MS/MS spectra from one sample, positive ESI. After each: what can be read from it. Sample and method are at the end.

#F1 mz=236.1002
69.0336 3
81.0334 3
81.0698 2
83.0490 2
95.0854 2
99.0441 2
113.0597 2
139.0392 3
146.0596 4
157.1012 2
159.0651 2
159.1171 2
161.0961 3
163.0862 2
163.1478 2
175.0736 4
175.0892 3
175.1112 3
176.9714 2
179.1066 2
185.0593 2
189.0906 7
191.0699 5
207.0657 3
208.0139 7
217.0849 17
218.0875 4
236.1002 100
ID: By mass alone: 159.0651 C7H11O4+, 139.0392 C7H7O3+, 113.0597 C6H9O2+, 99.0441 C5H7O2+, 83.0490 C5H7O+, 81.0698 C6H9+, 81.0334 C5H5O+, 69.0336 C4H5O+. Elutes at 0.4 min.

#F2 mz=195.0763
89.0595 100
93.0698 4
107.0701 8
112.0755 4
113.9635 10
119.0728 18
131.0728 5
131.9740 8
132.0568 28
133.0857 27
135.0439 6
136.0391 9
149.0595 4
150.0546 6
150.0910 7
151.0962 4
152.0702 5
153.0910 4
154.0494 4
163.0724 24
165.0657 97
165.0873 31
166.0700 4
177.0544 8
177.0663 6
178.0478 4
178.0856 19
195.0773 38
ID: The ion is C9H11N2O3+. Elutes at 0.6 min.

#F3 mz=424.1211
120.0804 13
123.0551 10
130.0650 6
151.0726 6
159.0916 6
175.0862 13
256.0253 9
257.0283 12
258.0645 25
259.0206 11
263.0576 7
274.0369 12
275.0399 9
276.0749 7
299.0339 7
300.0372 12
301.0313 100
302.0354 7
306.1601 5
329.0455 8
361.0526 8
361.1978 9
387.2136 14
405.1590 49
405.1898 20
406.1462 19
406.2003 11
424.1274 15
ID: By mass alone: 159.0916 C10H11N2+, 130.0650 C9H8N+, 123.0551 C6H7N2O+, 120.0804 C8H10N+. Elutes at 3.3 min.

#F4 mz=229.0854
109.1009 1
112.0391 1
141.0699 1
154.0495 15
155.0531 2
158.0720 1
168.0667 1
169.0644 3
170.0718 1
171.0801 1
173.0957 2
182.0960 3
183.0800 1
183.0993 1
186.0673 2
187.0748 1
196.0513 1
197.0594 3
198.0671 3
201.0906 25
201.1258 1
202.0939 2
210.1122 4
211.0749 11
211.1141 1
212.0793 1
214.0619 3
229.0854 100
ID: Likely formula C14H12O3 ([M+H]+, ion C14H13O3+). Estimated probability 0.82. Elutes at 3.9 min.
Peaks: 169.0644: C12H9O+; 173.0957: C12H13O+; 183.0800: C13H11O+; 187.0748: C12H11O2+; 197.0594: C13H9O2+; 198.0671: C13H10O2+•; 201.0906: C13H13O2+; 211.0749: C14H11O2+; 214.0619: C13H10O3+•; 229.0854: C14H13O3+ precursor

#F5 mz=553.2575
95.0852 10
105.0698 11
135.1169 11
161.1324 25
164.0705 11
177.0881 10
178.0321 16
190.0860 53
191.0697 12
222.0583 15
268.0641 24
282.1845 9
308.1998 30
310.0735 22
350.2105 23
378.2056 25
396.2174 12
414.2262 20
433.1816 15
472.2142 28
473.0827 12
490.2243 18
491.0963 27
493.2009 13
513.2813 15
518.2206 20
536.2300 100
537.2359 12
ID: Tentative composition C27H41N2O8S+. Another ion of the same compound would help confirm this. Estimated probability 0.62. Elutes at 5.0 min.
Peaks: 95.0852: C7H11+; 105.0698: C8H9+; 135.1169: C10H15+; 161.1324: C12H17+; 164.0705: C9H10NO2+; 178.0321: C9H8NOS+; 190.0860: C11H12NO2+; 191.0697: C11H11O3+; 222.0583: C11H12NO2S+; 268.0641: C12H14NO4S+; 282.1845: C19H24NO+; 308.1998: C21H26NO+; 310.0735: C14H16NO5S+; 350.2105: C23H28NO2+; 378.2056: C24H28NO3+; 396.2174: C24H30NO4+; 414.2262: C24H32NO5+; 472.2142: C26H34NO5S+; 490.2243: C26H36NO6S+; 493.2009: C24H33N2O7S+; 518.2206: C27H36NO7S+; 536.2300: C27H38NO8S+

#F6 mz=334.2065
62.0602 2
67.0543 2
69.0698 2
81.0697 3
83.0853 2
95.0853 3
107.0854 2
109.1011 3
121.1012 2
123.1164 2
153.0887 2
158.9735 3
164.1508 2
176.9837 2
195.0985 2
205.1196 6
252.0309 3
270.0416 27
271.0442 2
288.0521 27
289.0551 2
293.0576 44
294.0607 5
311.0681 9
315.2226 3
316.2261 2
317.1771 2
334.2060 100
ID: By mass alone: 109.1011 C8H13+, 95.0853 C7H11+, 81.0697 C6H9+. Elutes at 6.4 min.

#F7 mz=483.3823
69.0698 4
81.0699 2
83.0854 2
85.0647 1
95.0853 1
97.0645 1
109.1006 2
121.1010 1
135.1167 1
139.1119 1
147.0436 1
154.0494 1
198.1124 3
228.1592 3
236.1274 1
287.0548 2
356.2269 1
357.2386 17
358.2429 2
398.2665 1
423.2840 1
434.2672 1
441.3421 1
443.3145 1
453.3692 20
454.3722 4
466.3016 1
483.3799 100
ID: By mass alone: 139.1119 C9H15O+, 135.1167 C10H15+, 121.1010 C9H13+, 109.1006 C8H13+, 97.0645 C6H9O+, 95.0853 C7H11+, 83.0854 C6H11+, 81.0699 C6H9+, 69.0698 C5H9+. Elutes at 8.2 min.

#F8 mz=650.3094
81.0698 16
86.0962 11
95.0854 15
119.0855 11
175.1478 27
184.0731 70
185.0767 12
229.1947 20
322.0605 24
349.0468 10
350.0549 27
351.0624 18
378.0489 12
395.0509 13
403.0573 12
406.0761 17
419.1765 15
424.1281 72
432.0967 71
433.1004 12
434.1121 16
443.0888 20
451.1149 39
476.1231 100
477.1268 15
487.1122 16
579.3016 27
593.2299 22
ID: By mass alone: 119.0855 C9H11+, 95.0854 C7H11+, 86.0962 C5H12N+, 81.0698 C6H9+. Elutes at 8.6 min.

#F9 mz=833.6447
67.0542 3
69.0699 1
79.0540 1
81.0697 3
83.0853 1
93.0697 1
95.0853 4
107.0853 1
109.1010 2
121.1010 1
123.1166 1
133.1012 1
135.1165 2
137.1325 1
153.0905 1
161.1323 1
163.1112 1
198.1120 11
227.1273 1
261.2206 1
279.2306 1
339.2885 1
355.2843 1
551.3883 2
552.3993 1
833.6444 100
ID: By mass alone: 135.1165 C10H15+, 133.1012 C10H13+, 123.1166 C9H15+, 121.1010 C9H13+, 109.1010 C8H13+, 107.0853 C8H11+, 95.0853 C7H11+, 93.0697 C7H9+, 83.0853 C6H11+, 81.0697 C6H9+, 79.0540 C6H7+, 69.0699 C5H9+, 67.0542 C5H7+. Elutes at 10.6 min.

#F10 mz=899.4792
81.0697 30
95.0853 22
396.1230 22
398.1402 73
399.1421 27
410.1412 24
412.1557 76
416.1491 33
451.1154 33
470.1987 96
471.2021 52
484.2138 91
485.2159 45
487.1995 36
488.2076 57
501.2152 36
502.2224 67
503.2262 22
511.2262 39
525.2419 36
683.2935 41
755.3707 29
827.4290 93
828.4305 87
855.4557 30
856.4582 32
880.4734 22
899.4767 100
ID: By mass alone: 95.0853 C7H11+, 81.0697 C6H9+. Elutes at 11.3 min.

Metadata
Source: Alternaria
MS platform: Q Exactive
This injection: extract: ethyl acetate; material: fungal culture extract; time: 3 weeks; method: C18 reverse phase, positive ESI, Q Exactive
Title: Chemical and Genetic Fungal Diversity
